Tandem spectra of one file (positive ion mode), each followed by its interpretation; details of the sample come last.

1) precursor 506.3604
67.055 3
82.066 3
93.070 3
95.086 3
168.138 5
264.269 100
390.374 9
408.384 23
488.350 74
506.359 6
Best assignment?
Likely the lipid CerP 26:1;O2 (C26H52NO6P, [M+H]+). tR 20.0 min.
Peak assignments: 168.138: C10H18NO+ | 264.269: C18H34N+ | 488.350: C26H51NO5P+ | 506.359: precursor

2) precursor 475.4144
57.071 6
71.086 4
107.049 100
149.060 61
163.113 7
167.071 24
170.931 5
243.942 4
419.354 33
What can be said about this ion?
Tentatively octadecyl 3-(3-tert-butyl-4-hydroxyphenyl)propanoate, CCCCCCCCCCCCCCCCCCOC(=O)CCc1ccc(O)c(C(C)(C)C)c1 or a related isomer (C31H54O3, [M+H]+). Likely class: Fatty Acyls. tR 20.0 min.
Chance of each structure for C31H54O3 [M+H]+: octadecyl 3-(3-tert-butyl-4-hydroxyphenyl)propanoate, CCCCCCCCCCCCCCCCCCOC(=O)CCc1ccc(O)c(C(C)(C)C)c1, p=35% | tetradecyl 3-(3,5-ditert-butyl-4-hydroxyphenyl)propanoate, CCCCCCCCCCCCCCOC(=O)CCc1cc(C(C)(C)C)c(O)c(C(C)(C)C)c1, p=6% | octadecan-2-yl 3-(3-tert-butyl-4-hydroxyphenyl)propanoate, CCCCCCCCCCCCCCCCC(C)OC(=O)CCc1ccc(O)c(C(C)(C)C)c1, p=4% | octadecyl 3-(2-tert-butyl-4-hydroxyphenyl)propanoate, CCCCCCCCCCCCCCCCCCOC(=O)CCc1ccc(O)cc1C(C)(C)C, p=4% | not listed, p=51%
Peak assignments: 57.071: C4H9+ | 107.049: C7H7O+ | 149.060: C9H9O2+ | 163.113: C11H15O+ | 167.071: C9H11O3+ | 419.354: C27H47O3+

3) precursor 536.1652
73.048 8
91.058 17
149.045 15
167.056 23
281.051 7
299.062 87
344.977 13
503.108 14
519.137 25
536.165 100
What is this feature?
Reads as siloxane background ion. tR 20.0 min.

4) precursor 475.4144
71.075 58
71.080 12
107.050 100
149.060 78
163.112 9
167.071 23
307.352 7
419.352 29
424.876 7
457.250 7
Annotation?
Tentatively octadecyl 3-(3-tert-butyl-4-hydroxyphenyl)propanoate, CCCCCCCCCCCCCCCCCCOC(=O)CCc1ccc(O)c(C(C)(C)C)c1 or a related isomer (C31H54O3, [M+H]+). Likely class: Fatty Acyls. A better scan would help confirm this. tR 20.2 min.
Chance of each structure for C31H54O3 [M+H]+: octadecyl 3-(3-tert-butyl-4-hydroxyphenyl)propanoate, CCCCCCCCCCCCCCCCCCOC(=O)CCc1ccc(O)c(C(C)(C)C)c1, p=66% | tetradecyl 3-(3,5-ditert-butyl-4-hydroxyphenyl)propanoate, CCCCCCCCCCCCCCOC(=O)CCc1cc(C(C)(C)C)c(O)c(C(C)(C)C)c1, p=4% | not listed, p=30%
Peak assignments: 107.050: C7H7O+ | 149.060: C9H9O2+ | 163.112: C11H15O+ | 167.071: C9H11O3+

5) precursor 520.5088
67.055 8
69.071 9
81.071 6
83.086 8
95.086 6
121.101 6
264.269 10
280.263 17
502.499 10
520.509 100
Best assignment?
Ion formula C34H66NO2+; adduct and structure open. tR 20.0 min.
Peak assignments: 67.055: C5H7+ | 69.071: C5H9+ | 81.071: C6H9+ | 83.086: C6H11+ | 95.086: C7H11+ | 121.101: C9H13+ | 264.269: C18H34N+ | 502.499: C34H64NO+ | 520.509: precursor

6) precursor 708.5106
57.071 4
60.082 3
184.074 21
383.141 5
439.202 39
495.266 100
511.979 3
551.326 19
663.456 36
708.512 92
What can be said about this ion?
Losses from the precursor: C2H7N to 663.456. Candidate ion formulas, none certain: C37H76NO7P2+, score 0.11. tR 20.2 min.

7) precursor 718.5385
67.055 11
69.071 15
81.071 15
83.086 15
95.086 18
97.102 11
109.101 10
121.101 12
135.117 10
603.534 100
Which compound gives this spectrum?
Ion formula C39H77NO8P+; adduct and structure open. Likely class: Glycerophospholipids. tR 20.4 min.
Peak assignments: 67.055: C5H7+ | 69.071: C5H9+ | 81.071: C6H9+ | 83.086: C6H11+ | 95.086: C7H11+ | 97.102: C7H13+ | 109.101: C8H13+ | 121.101: C9H13+ | 135.117: C10H15+

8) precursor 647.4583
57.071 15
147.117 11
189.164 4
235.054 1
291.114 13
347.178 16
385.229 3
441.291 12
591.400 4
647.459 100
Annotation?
Tentatively Irgafos 168, CC(C)(C)c1ccc(OP(Oc2ccc(C(C)(C)C)cc2C(C)(C)C)Oc2ccc(C(C)(C)C)cc2C(C)(C)C)c(C(C)(C)C)c1 or a related isomer (C42H63O3P, [M+H]+). Likely class: Benzene and substituted derivatives. tR 20.5 min.
Chance of each structure for C42H63O3P [M+H]+: Irgafos 168, CC(C)(C)c1ccc(OP(Oc2ccc(C(C)(C)C)cc2C(C)(C)C)Oc2ccc(C(C)(C)C)cc2C(C)(C)C)c(C(C)(C)C)c1, p=49% | tris(3,5-ditert-butylphenyl) phosphite, CC(C)(C)c1cc(OP(Oc2cc(C(C)(C)C)cc(C(C)(C)C)c2)Oc2cc(C(C)(C)C)cc(C(C)(C)C)c2)cc(C(C)(C)C)c1, p=4% | not listed, p=47%
Peak assignments: 57.071: C4H9+ | 147.117: C11H15+ | 189.164: C14H21+ | 235.054: C12H12O3P+ | 347.178: C20H28O3P+ | 591.400: C38H56O3P+ | 647.459: precursor

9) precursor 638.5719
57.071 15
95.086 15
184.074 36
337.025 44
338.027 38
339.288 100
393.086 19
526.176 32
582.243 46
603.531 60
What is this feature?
Fragments with one fitting formula: 95.086 C7H11+, 57.071 C4H9+. tR 20.2 min.

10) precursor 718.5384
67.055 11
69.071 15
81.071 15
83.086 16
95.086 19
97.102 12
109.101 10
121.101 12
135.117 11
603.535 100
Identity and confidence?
Ion formula C39H77NO8P+; adduct and structure open. Likely class: Glycerophospholipids. tR 20.2 min.
Peak assignments: 67.055: C5H7+ | 69.071: C5H9+ | 81.071: C6H9+ | 83.086: C6H11+ | 95.086: C7H11+ | 97.102: C7H13+ | 109.101: C8H13+ | 121.101: C9H13+ | 135.117: C10H15+

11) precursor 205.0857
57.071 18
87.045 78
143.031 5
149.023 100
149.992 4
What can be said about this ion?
Likely Monobutyl phthalate, CCCCOC(=O)c1ccccc1C(=O)O or a close isomer (C12H14O4, [M+H-H2O]+). tR 20.5 min.
Chance of each structure for C12H14O4 [M+H-H2O]+: Monobutyl phthalate, CCCCOC(=O)c1ccccc1C(=O)O, p=37% | not listed, p=63%
Peak assignments: 57.071: C4H9+ | 87.045: C4H7O2+ | 149.023: C8H5O3+

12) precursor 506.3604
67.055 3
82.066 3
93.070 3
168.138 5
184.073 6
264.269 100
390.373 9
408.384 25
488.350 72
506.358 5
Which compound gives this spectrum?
Likely the lipid CerP 26:1;O2 (C26H52NO6P, [M+H]+). tR 20.3 min.
Peak assignments: 168.138: C10H18NO+ | 264.269: C18H34N+ | 408.384: C26H50NO2+ | 488.350: C26H51NO5P+ | 506.358: precursor

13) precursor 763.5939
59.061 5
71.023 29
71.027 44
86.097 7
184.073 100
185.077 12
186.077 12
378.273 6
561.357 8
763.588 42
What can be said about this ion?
Likely formula C41H80NO8P ([M+NH4]+, ion C41H84N2O8P+). tR 20.4 min.
Peak assignments: 59.061: C2H7N2+ | 86.097: C5H12N+

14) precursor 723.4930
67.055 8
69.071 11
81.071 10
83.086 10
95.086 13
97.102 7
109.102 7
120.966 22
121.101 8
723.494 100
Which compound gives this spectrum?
Tentative composition C39H73NaO8P+. Likely class: Glycerophospholipids. tR 20.2 min.
Peak assignments: 67.055: C5H7+ | 69.071: C5H9+ | 81.071: C6H9+ | 83.086: C6H11+ | 95.086: C7H11+ | 97.102: C7H13+ | 109.102: C8H13+ | 121.101: C9H13+ | 723.494: precursor

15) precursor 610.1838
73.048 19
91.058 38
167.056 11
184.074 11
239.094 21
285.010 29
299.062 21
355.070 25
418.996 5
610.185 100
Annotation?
Reads as siloxane background ion. tR 20.5 min.

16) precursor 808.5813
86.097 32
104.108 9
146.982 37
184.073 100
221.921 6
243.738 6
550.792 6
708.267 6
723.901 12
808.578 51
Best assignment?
Fragments with one fitting formula: 104.108 C5H14NO+, 86.097 C5H12N+. tR 20.5 min.

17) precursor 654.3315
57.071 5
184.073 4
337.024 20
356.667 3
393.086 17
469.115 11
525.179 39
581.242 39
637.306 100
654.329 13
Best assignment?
Tentatively CC(C)(C)c1ccc(OP2(=O)OCC3(CO2)COP(=O)(Oc2ccc(C(C)(C)C)cc2C(C)(C)C)OC3)c(C(C)(C)C)c1 or a related isomer (C33H50O8P2, [M+NH4]+). tR 20.3 min.

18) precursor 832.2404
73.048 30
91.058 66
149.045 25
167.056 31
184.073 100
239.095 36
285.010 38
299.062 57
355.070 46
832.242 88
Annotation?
Reads as siloxane background ion. tR 20.0 min.

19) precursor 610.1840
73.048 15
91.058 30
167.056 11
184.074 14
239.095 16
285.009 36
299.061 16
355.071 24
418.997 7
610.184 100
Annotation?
Reads as siloxane background ion. tR 20.3 min.

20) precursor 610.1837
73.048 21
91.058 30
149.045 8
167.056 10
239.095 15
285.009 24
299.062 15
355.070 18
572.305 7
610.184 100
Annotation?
Reads as siloxane background ion. tR 20.1 min.

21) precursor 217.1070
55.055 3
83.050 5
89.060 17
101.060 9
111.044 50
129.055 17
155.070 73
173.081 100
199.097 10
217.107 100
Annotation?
Likely formula C10H16O5 ([M+H]+, ion C10H17O5+). tR 20.3 min.
Chance of each structure: Lactone G (AA-DEG), O=C1CCCCC(=O)OCCOCCO1 as [M+H]+, p=29% | bis(2-hydroxyethyl) hexanedioate, O=C(CCCCC(=O)OCCO)OCCO as [M+H-H2O]+, p=5% | not listed, p=66%
Peak assignments: 83.050: C5H7O+ | 89.060: C4H9O2+ | 101.060: C5H9O2+ | 111.044: C6H7O2+ | 129.055: C6H9O3+ | 155.070: C8H11O3+ | 173.081: C8H13O4+ | 199.097: C10H15O4+ | 217.107: precursor

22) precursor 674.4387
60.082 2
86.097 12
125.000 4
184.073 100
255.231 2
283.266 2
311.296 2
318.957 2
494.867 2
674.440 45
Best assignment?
Tentative composition C35H65NO9P+. Likely class: Glycerophospholipids. tR 20.2 min.
Peak assignments: 86.097: C5H12N+ | 674.440: precursor

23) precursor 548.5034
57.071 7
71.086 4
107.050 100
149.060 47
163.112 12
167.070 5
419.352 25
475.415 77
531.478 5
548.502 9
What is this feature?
Likely Irganox 1076, CCCCCCCCCCCCCCCCCCOC(=O)CCc1cc(C(C)(C)C)c(O)c(C(C)(C)C)c1 or a close isomer (C35H62O3, [M+NH4]+). Likely class: Fatty Acyls. tR 20.5 min.
Chance of each structure for C35H62O3 [M+NH4]+: Irganox 1076, CCCCCCCCCCCCCCCCCCOC(=O)CCc1cc(C(C)(C)C)c(O)c(C(C)(C)C)c1, p=75% | octadecyl 3-(2,3-ditert-butyl-4-hydroxyphenyl)propanoate, CCCCCCCCCCCCCCCCCCOC(=O)CCc1ccc(O)c(C(C)(C)C)c1C(C)(C)C, p=3% | not listed, p=22%
Peak assignments: 57.071: C4H9+ | 71.086: C5H11+ | 107.050: C7H7O+ | 149.060: C9H9O2+ | 163.112: C11H15O+ | 167.070: C9H11O3+ | 475.415: C31H55O3+ | 531.478: C35H63O3+ | 548.502: precursor

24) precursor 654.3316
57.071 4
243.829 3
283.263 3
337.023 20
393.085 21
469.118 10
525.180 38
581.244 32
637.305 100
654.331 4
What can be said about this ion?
Tentative composition C33H54NO8P2+. tR 20.0 min.

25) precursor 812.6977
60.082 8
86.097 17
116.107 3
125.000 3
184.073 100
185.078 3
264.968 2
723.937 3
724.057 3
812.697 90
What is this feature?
Fragments with one fitting formula: 86.097 C5H12N+, 60.082 C3H10N+. tR 20.2 min.

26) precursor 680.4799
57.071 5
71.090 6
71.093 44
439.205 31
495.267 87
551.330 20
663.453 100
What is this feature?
Tentative composition C42H67NO4P+. tR 20.5 min.

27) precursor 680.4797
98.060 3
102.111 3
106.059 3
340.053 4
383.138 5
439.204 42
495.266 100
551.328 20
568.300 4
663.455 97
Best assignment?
Tentative composition C42H67NO4P+. Likely class: Organic phosphoric acids and derivatives. tR 20.3 min.
Peak assignments: 439.204: C26H32O4P+ | 663.455: C42H64O4P+

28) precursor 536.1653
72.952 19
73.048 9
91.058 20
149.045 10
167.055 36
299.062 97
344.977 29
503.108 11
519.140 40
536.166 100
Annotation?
Reads as siloxane background ion. tR 20.4 min.

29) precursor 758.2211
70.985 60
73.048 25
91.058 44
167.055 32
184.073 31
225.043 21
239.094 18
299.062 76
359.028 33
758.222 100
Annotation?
Reads as siloxane background ion. tR 20.5 min.

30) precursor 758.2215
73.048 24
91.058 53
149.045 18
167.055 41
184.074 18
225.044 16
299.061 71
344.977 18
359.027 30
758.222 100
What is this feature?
Reads as siloxane background ion. tR 20.0 min.

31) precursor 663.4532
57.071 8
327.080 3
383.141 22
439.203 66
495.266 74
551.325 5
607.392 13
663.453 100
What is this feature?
Ion formula C42H64O4P+; adduct and structure open. tR 20.3 min.

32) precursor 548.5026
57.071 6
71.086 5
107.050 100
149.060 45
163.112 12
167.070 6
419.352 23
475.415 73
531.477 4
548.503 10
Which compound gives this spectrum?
Likely Irganox 1076, CCCCCCCCCCCCCCCCCCOC(=O)CCc1cc(C(C)(C)C)c(O)c(C(C)(C)C)c1 or a close isomer (C35H62O3, [M+NH4]+). Likely class: Fatty Acyls. tR 20.1 min.
Chance of each structure for C35H62O3 [M+NH4]+: Irganox 1076, CCCCCCCCCCCCCCCCCCOC(=O)CCc1cc(C(C)(C)C)c(O)c(C(C)(C)C)c1, p=75% | octadecyl 3-(2,3-ditert-butyl-4-hydroxyphenyl)propanoate, CCCCCCCCCCCCCCCCCCOC(=O)CCc1ccc(O)c(C(C)(C)C)c1C(C)(C)C, p=3% | not listed, p=22%
Peak assignments: 57.071: C4H9+ | 71.086: C5H11+ | 107.050: C7H7O+ | 149.060: C9H9O2+ | 163.112: C11H15O+ | 167.070: C9H11O3+ | 475.415: C31H55O3+ | 531.477: C35H63O3+ | 548.503: precursor

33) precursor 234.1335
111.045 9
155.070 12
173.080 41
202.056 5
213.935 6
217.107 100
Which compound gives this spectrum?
Likely Lactone G (AA-DEG), O=C1CCCCC(=O)OCCOCCO1 or a close isomer (C10H16O5, [M+NH4]+). tR 20.3 min.
Chance of each structure for C10H16O5 [M+NH4]+: Lactone G (AA-DEG), O=C1CCCCC(=O)OCCOCCO1, p=42% | not listed, p=58%
Peak assignments: 111.045: C6H7O2+ | 155.070: C8H11O3+ | 217.107: C10H17O5+

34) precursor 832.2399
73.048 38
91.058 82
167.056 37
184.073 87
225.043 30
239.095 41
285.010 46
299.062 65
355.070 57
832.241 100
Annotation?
Reads as siloxane background ion. tR 20.4 min.

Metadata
Instrument: Q Exactive
Material: lipid standard mix
Run type: standard
Method: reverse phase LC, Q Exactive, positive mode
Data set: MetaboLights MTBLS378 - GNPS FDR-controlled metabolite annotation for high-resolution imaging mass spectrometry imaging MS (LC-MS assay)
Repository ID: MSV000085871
